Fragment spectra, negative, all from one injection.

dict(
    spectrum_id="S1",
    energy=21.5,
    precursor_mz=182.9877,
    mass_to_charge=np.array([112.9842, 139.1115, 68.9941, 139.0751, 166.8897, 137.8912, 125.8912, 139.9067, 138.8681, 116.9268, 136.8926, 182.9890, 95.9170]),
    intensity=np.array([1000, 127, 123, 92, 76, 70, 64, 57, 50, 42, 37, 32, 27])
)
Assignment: Likely inorganic or metal-containing ion. It comes off at 1060 s.

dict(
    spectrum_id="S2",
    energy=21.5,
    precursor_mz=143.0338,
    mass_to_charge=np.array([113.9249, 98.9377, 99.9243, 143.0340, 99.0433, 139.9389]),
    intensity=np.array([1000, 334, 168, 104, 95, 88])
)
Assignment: Likely inorganic or metal-containing ion. The spectrum may be mixed. It comes off at 1060 s.

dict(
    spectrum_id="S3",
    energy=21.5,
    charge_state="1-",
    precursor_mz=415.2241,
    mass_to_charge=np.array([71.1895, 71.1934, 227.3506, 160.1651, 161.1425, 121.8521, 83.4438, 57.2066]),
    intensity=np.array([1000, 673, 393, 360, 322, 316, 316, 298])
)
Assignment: Best ion formula, uncertain: C23H31N2O5-. Some main peaks are unassigned, so the spectrum may be mixed. It comes off at 1060 s.

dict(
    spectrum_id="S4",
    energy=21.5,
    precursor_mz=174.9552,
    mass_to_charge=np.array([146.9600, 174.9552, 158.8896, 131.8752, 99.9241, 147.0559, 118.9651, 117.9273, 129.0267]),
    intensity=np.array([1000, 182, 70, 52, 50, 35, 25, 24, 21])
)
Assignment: Likely inorganic or metal-containing ion. A better scan would help confirm this. It comes off at 1061 s.

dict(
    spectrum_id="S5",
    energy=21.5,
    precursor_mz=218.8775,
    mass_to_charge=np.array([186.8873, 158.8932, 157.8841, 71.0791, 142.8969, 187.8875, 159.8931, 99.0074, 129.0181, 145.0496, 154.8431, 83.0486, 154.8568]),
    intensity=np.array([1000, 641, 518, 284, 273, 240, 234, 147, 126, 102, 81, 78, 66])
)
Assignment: Likely inorganic or metal-containing ion. It comes off at 1062 s.

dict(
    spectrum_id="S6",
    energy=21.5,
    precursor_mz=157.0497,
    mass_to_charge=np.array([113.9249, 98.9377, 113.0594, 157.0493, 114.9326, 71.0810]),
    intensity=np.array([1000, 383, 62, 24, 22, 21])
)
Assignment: Likely inorganic or metal-containing ion. The spectrum may be mixed. It comes off at 1062 s.

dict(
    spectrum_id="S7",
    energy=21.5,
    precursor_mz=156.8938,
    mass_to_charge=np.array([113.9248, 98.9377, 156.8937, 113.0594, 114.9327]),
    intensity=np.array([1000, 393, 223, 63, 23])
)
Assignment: Likely inorganic or metal-containing ion. The spectrum may be mixed. It comes off at 1062 s.

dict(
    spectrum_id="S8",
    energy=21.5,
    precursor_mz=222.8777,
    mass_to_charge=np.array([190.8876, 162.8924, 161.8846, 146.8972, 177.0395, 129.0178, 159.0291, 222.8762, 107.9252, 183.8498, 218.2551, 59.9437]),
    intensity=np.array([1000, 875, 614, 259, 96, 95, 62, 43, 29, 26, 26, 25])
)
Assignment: Likely inorganic or metal-containing ion. It comes off at 1063 s.

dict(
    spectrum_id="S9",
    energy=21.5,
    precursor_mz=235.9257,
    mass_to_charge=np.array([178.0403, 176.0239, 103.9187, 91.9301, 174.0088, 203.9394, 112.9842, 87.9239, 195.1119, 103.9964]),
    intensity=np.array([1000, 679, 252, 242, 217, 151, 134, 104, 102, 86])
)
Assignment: Likely inorganic or metal-containing ion. A better scan would help confirm this. It comes off at 1063 s.

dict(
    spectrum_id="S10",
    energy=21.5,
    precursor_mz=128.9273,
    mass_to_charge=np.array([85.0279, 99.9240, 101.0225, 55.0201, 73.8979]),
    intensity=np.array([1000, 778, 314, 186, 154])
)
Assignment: Likely inorganic or metal-containing ion. A better scan would help confirm this. The spectrum may be mixed. It comes off at 1063 s.

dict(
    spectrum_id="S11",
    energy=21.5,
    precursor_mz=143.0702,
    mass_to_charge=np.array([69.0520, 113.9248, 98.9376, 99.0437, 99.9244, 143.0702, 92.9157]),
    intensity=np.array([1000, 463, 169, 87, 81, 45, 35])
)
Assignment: Likely inorganic or metal-containing ion. A better scan would help confirm this. The spectrum may be mixed. It comes off at 1063 s.

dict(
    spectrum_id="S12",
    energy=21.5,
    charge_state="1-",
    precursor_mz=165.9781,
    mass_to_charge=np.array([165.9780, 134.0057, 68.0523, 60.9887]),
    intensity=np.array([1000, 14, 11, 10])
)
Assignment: Likely inorganic or metal-containing ion. A better scan would help confirm this. It comes off at 1064 s.

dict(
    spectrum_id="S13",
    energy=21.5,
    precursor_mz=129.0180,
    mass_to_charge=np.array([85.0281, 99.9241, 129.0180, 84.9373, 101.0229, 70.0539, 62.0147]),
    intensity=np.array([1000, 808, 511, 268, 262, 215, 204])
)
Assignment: Likely inorganic or metal-containing ion. A better scan would help confirm this. The spectrum may be mixed. It comes off at 1064 s.

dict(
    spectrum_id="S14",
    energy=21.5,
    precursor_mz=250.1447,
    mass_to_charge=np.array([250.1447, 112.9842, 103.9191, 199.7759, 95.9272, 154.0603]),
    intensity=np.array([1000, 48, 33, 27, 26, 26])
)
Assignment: Likely inorganic or metal-containing ion. A better scan would help confirm this. It comes off at 1065 s.

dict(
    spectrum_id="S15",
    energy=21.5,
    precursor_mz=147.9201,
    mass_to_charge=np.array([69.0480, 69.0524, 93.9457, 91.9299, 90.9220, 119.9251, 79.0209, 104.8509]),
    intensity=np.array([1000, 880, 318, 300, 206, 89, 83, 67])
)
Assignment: Likely inorganic or metal-containing ion. It comes off at 1066 s.

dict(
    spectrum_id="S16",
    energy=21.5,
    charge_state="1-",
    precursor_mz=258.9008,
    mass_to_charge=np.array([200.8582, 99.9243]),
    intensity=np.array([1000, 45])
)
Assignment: Likely inorganic or metal-containing ion. A better scan would help confirm this. It comes off at 1067 s.

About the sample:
Source: Solanum lycopersicum
Instrument: Thermo Q Exactive Plus Orbitrap
Sample metadata: method: C30 reversed phase, negative mode; strain: Moneymaker; material: roots; extract: isopropanol/chloroform/methanol lipid extraction; treatment: hypoxia (48 h waterlogging)
Title: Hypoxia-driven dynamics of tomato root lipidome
